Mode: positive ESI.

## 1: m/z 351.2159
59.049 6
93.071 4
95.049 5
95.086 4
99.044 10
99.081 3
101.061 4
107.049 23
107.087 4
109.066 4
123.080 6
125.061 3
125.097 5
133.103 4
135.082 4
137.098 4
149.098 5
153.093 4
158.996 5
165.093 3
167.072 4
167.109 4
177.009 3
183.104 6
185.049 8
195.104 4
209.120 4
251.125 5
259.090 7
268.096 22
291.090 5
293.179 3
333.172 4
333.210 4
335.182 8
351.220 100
Ion formula C20H31O5+; adduct and structure open. This scan alone may not settle the call. Observed at 2.7 min.

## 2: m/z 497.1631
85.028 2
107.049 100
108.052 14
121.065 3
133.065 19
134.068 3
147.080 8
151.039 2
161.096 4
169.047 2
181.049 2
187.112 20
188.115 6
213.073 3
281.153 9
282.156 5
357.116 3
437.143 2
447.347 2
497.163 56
Ion C21H30NaO12+, likely [M+Na]+ of C21H30O12; structure open. This scan alone may not settle the call. Observed at 2.7 min.
Assigned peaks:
107.049 C7H7O+
133.065 C9H9O+
147.080 C10H11O+
161.096 C11H13O+
187.112 C13H15O+
497.163 C21H30NaO12+ precursor

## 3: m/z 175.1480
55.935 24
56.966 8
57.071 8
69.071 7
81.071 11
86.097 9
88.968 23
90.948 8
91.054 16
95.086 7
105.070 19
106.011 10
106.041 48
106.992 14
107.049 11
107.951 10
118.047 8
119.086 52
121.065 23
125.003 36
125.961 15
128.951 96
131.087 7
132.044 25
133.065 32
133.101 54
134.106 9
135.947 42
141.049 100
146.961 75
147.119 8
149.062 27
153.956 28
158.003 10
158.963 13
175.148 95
Ion formula C13H19+; adduct and structure open. This scan alone may not settle the call. Some main peaks are unassigned, so the spectrum may be mixed. Observed at 2.7 min.

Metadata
Source: Homo sapiens
Instrument: Q Exactive
Preparation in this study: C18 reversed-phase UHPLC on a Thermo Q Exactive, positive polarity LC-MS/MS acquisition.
Material: feces
Method: C18 RP-UHPLC, positive mode, Q Exactive
Project: ONR HumanStudy
